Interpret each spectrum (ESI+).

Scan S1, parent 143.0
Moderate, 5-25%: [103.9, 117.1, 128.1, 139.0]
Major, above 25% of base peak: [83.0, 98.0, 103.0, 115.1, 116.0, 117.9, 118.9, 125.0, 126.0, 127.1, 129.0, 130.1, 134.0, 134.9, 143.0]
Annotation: Reads as inorganic or metal-containing ion. Estimated probability 0.65. Observed at 1.3 min.

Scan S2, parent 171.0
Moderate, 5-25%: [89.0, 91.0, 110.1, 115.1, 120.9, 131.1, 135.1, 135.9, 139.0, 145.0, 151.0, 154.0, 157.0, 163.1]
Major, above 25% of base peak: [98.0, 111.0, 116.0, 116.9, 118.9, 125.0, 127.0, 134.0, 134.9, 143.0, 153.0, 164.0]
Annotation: Reads as inorganic or metal-containing ion. Estimated probability 0.65. Observed at 1.3 min.

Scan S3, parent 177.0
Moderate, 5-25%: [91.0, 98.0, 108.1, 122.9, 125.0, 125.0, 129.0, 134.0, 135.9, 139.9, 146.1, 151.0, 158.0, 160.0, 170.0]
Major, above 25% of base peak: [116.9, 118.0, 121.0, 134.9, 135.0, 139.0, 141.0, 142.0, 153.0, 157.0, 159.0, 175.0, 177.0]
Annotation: Reads as inorganic or metal-containing ion. Estimated probability 0.65. Observed at 1.3 min.

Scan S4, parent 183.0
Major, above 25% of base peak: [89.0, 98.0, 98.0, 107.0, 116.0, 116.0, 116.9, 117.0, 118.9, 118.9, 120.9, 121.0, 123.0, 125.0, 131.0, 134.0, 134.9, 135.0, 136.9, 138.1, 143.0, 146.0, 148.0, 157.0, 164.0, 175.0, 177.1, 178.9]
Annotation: Reads as inorganic or metal-containing ion. Estimated probability 0.65. Observed at 1.3 min.

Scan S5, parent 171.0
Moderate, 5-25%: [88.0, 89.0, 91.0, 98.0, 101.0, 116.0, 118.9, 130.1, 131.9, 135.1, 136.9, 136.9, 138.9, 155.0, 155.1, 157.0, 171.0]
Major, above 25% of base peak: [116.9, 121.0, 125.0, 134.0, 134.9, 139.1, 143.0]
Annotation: Reads as inorganic or metal-containing ion. Estimated probability 0.65. Observed at 1.3 min.

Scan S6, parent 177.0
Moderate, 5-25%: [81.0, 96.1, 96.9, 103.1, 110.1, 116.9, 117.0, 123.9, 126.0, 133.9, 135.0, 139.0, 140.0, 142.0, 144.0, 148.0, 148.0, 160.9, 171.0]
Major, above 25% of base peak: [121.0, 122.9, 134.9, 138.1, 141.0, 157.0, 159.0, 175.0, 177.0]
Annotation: Reads as inorganic or metal-containing ion. Estimated probability 0.65. Observed at 1.3 min.

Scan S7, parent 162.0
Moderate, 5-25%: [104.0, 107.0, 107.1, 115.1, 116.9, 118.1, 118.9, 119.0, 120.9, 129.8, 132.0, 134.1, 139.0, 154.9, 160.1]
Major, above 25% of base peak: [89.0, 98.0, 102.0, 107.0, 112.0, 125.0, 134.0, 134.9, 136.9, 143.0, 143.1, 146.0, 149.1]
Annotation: Reads as inorganic or metal-containing ion. Estimated probability 0.65. Observed at 1.3 min.

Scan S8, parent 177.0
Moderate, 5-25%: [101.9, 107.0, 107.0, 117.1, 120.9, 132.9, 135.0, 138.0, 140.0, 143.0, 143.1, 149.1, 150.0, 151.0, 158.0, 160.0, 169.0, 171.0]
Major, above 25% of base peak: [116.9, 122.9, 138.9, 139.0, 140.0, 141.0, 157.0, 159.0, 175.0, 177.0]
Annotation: Reads as inorganic or metal-containing ion. Estimated probability 0.80. Observed at 1.4 min.

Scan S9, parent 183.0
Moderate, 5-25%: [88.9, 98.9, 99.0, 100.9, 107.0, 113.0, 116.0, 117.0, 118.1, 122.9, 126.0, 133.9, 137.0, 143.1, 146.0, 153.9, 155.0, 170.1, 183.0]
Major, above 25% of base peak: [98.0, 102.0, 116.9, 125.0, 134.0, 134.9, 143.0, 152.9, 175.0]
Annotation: Reads as inorganic or metal-containing ion. Estimated probability 0.65. Observed at 1.4 min.

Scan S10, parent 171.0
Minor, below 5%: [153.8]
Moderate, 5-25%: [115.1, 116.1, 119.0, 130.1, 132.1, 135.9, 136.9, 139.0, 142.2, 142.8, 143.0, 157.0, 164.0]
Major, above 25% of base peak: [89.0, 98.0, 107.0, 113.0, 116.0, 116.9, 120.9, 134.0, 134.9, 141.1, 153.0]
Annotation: Reads as inorganic or metal-containing ion. Estimated probability 0.65. Observed at 1.4 min.

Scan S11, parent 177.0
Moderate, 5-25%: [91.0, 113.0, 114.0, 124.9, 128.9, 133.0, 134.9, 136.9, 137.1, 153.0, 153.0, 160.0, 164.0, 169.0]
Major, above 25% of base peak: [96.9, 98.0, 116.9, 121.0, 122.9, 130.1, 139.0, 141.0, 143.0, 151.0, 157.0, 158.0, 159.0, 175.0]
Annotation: Reads as inorganic or metal-containing ion. Estimated probability 0.65. Observed at 1.4 min.

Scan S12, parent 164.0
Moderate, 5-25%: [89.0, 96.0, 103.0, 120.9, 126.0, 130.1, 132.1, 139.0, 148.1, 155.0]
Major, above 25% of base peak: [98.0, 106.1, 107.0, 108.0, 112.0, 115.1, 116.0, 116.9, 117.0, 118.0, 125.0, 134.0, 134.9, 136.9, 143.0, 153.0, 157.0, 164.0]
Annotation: Reads as inorganic or metal-containing ion. Estimated probability 0.65. Observed at 1.4 min.

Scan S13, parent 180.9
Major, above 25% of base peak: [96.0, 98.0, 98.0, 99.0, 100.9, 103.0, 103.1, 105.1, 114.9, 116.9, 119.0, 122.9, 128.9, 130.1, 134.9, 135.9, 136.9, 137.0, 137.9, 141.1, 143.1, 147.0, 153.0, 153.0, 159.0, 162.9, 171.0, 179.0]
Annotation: Reads as inorganic or metal-containing ion. Estimated probability 0.65. Observed at 1.5 min.

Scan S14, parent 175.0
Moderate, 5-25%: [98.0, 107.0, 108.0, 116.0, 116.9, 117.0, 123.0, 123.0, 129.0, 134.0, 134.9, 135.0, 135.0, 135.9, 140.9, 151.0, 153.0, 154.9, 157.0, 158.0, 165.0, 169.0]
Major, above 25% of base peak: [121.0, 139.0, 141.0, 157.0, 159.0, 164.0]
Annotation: Reads as inorganic or metal-containing ion. Estimated probability 0.65. Observed at 1.5 min.

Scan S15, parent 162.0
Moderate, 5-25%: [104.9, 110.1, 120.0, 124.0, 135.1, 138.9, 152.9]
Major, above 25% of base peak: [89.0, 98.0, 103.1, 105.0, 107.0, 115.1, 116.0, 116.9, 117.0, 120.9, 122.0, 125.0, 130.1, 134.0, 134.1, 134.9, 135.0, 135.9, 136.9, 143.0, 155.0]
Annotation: Reads as inorganic or metal-containing ion. Estimated probability 0.65. Observed at 1.5 min.

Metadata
Sample origin: Homo sapiens
Instrument: maXis
Study design: Longitudinal sputum samples from a single cystic fibrosis patient over about four years, covering four pulmonary exacerbation events. The study asks whether lipids and other metabolites track exacerbation, treatment and stable states in this individual.
Material: sputum
Extract: ethyl acetate then methanol
Method: maXis qTOF, positive mode
Clinical group: cystic fibrosis
Data set: 4y longitudinal
